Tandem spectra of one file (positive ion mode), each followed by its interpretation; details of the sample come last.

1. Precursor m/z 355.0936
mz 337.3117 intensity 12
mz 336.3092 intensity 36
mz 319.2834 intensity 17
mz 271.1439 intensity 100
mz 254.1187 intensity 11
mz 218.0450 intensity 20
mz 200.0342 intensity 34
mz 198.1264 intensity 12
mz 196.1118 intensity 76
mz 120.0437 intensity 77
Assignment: Best ion formula, uncertain: C18H15N2O6+. A better scan would help confirm this. Eluted at 5.3 min.

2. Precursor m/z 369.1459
mz 369.1449 intensity 58 C20H21N2O5+ precursor
mz 351.1344 intensity 100 C20H19N2O4+ loss of H2O
mz 182.0809 intensity 81 C9H12NO3+ loss of C11H9NO2
mz 170.0600 intensity 5 C11H8NO+ loss of C9H13NO4
Assignment: Ion C20H21N2O5+, likely [M+H]+ of C20H20N2O5; structure open. A better scan would help confirm this. Estimated probability 0.91. Eluted at 5.3 min.

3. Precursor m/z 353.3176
mz 110.0587 intensity 20 C6H8NO+
mz 108.0442 intensity 60 C6H6NO+
mz 96.0437 intensity 100 C5H6NO+
mz 95.0848 intensity 26 C7H11+
mz 82.0651 intensity 24 C5H8N+
mz 82.0284 intensity 27 C4H4NO+
mz 69.0692 intensity 44 C5H9+
mz 67.0535 intensity 26 C5H7+
mz 55.0535 intensity 68 C4H7+
mz 43.0533 intensity 20 C3H7+
Assignment: Ion C21H41N2O2+, likely [M+H]+ of C21H40N2O2; structure open. A better scan would help confirm this. Estimated probability 0.87. Eluted at 5.3 min.

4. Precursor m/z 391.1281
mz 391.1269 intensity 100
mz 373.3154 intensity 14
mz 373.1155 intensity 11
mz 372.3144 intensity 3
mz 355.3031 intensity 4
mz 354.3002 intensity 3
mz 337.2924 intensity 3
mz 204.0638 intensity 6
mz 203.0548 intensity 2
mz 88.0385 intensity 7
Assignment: Ion formula C20H20N2NaO5+; adduct and structure open. Another ion of the same compound would help confirm this. Eluted at 5.3 min.

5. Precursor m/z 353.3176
mz 146.0595 intensity 54
mz 109.0524 intensity 25 C6H7NO+•
mz 108.0441 intensity 72 C6H6NO+
mz 96.0437 intensity 100 C5H6NO+
mz 82.0646 intensity 30 C5H8N+
mz 81.0694 intensity 27 C6H9+
mz 69.0692 intensity 41 C5H9+
mz 55.0535 intensity 90 C4H7+
mz 43.0532 intensity 26 C3H7+
mz 41.0381 intensity 29 C3H5+
Assignment: Ion C21H41N2O2+, likely [M+H]+ of C21H40N2O2; structure open. A better scan would help confirm this. Estimated probability 0.87. Eluted at 5.4 min.

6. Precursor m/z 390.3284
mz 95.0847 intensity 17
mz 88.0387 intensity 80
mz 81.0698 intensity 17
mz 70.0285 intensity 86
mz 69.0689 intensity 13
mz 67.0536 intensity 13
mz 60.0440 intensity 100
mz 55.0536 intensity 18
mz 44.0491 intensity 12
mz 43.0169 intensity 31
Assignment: By mass alone: 95.0847 C7H11+, 88.0387 C3H6NO2+, 81.0698 C6H9+, 70.0285 C3H4NO+, 69.0689 C5H9+, 67.0536 C5H7+, 60.0440 C2H6NO+, 55.0536 C4H7+, 44.0491 C2H6N+, 43.0169 C2H3O+. Formula: undetermined. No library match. Eluted at 5.3 min.

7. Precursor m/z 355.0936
mz 200.0338 intensity 74 C11H6NO3+ loss of C7H9NO3
mz 198.1280 intensity 27
mz 196.1118 intensity 100
mz 172.0388 intensity 34 C10H6NO2+ loss of C8H9NO4
mz 168.0806 intensity 39 C12H10N+ loss of C6H5NO6
mz 154.0647 intensity 32 C11H8N+
mz 144.0445 intensity 28 C9H6NO+
mz 120.0437 intensity 76 C7H6NO+
mz 92.0486 intensity 31 C6H6N+
mz 85.0280 intensity 40 C4H5O2+
Assignment: Ion C18H15N2O6+, likely [M+H]+ of C18H14N2O6; structure open. Estimated probability 0.72. Eluted at 5.3 min.
Chance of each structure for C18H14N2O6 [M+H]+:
  0.40 O=C(C=CC(=O)Nc1ccccc1C(=O)O)Nc1ccccc1C(=O)O
  0.10 O=C(O)C=CC(=O)Nc1ccccc1C(=O)Nc1cccc(C(=O)O)c1
  0.50 not listed

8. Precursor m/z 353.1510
mz 212.1067 intensity 69 C14H14NO+ loss of C6H7NO3
mz 197.0823 intensity 18 C13H11NO+•
mz 182.0800 intensity 18 C9H12NO3+ loss of C11H9NO
mz 170.0592 intensity 20 C11H8NO+ loss of C9H13NO3
mz 146.0591 intensity 100 C9H8NO+
mz 144.0807 intensity 50 C10H10N+
mz 140.0700 intensity 22 C7H10NO2+
mz 98.0595 intensity 24 C5H8NO+
mz 81.0696 intensity 18 C6H9+
mz 55.0535 intensity 25 C4H7+
Assignment: Ion C20H21N2O4+, likely [M+H]+ of C20H20N2O4; structure open. A better scan would help confirm this. Estimated probability 0.89. Eluted at 5.7 min.

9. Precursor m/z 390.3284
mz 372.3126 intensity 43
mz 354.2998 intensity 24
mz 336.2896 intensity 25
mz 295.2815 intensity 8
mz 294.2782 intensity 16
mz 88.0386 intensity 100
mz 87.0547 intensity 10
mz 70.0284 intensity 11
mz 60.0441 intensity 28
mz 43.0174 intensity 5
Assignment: By mass alone: 88.0386 C3H6NO2+, 87.0547 C3H7N2O+, 70.0284 C3H4NO+, 60.0441 C2H6NO+, 43.0174 C2H3O+. Formula: undetermined. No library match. Eluted at 5.3 min.

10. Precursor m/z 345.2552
mz 345.2537 intensity 100 C21H33N2O2+ precursor
mz 330.2279 intensity 4 C20H30N2O2+•
mz 274.1675 intensity 12 C16H22N2O2+•
mz 245.2005 intensity 25 C16H25N2+ loss of C5H8O2
mz 244.8982 intensity 2
mz 244.1922 intensity 9 C16H24N2+•
mz 231.1854 intensity 2 C15H23N2+ loss of C6H10O2
mz 174.1148 intensity 16 C11H14N2+•
mz 149.1071 intensity 7 C9H13N2+ loss of C12H20O2
mz 44.0490 intensity 12 C2H6N+
Assignment: Ion C21H33N2O2+, likely [M+H]+ of C21H32N2O2; structure open. Estimated probability 0.73. Eluted at 5.7 min.

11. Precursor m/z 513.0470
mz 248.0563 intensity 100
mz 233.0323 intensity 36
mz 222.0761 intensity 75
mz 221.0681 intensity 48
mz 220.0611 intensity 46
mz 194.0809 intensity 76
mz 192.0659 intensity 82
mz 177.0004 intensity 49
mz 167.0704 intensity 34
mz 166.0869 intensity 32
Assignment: By mass alone: 166.0869 C9H12NO2+. Formula: undetermined. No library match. Eluted at 5.6 min.

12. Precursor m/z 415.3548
mz 115.0857 intensity 100 C5H11N2O+
mz 114.0535 intensity 31 C5H8NO2+
mz 98.0593 intensity 75 C5H8NO+
mz 95.0851 intensity 38 C7H11+
mz 88.0747 intensity 33 C4H10NO+
mz 87.0546 intensity 59 C3H7N2O+
mz 67.0534 intensity 36 C5H7+
mz 56.0489 intensity 51 C3H6N+
mz 55.0534 intensity 36 C4H7+
mz 44.0490 intensity 84 C2H6N+
Assignment: Ion C23H47N2O4+, likely [M+H]+ of C23H46N2O4; structure open. A better scan would help confirm this. Estimated probability 0.90. Eluted at 5.8 min.

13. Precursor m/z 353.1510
mz 212.1065 intensity 69 C14H14NO+ loss of C6H7NO3
mz 197.0828 intensity 17 C13H11NO+•
mz 196.0738 intensity 24 C10H12O4+•
mz 192.0676 intensity 27 C13H8N2+•
mz 182.0797 intensity 23 C9H12NO3+ loss of C11H9NO
mz 170.0588 intensity 33 C11H8NO+ loss of C9H13NO3
mz 162.0896 intensity 30
mz 146.0600 intensity 96 C9H8NO+
mz 144.0809 intensity 100 C10H10N+
mz 80.0494 intensity 16 C5H6N+
Assignment: Ion C20H21N2O4+, likely [M+H]+ of C20H20N2O4; structure open. Estimated probability 0.88. Eluted at 5.7 min.

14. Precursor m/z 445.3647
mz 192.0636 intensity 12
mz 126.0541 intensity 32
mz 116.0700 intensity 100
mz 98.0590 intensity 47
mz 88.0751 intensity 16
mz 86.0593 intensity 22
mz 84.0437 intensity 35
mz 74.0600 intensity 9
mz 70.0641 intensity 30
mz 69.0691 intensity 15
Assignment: Candidate ion formulas, none certain: C24H49N2O5+ (92% of fragment height). Under C24H49N2O5+: fragment formulas: 126.0541 C6H8NO2+, 116.0700 C5H10NO2+, 98.0590 C5H8NO+, 88.0751 C4H10NO+, 86.0593 C4H8NO+, 84.0437 C4H6NO+, 74.0600 C3H8NO+, 70.0641 C4H8N+, 69.0691 C5H9+. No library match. Eluted at 5.7 min.

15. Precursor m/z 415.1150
mz 415.1137 intensity 100 C20H19N2O8+ precursor
mz 397.1331 intensity 5
mz 397.1041 intensity 15 C20H17N2O7+ loss of H2O
mz 379.0925 intensity 8 C20H15N2O6+ loss of 2 H2O
mz 248.0555 intensity 17 C12H10NO5+ loss of C8H9NO3
mz 222.0759 intensity 10 C11H12NO4+ loss of C9H7NO4
mz 194.0445 intensity 6 C9H8NO4+
mz 176.0344 intensity 76 C9H6NO3+
mz 148.0392 intensity 4 C8H6NO2+
mz 92.0486 intensity 5 C6H6N+
Assignment: Best ion formula, uncertain: C20H19N2O8+. Estimated probability 0.53. Eluted at 5.3 min.

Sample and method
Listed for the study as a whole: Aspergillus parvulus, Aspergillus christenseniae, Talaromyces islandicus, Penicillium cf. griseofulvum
Acquired on: 6545 Q-TOF LC/MS
Study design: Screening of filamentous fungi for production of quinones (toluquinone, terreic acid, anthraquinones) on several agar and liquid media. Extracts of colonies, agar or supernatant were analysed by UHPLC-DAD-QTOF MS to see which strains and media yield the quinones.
Project: Production of fungal quinones - problems and prospects MS data
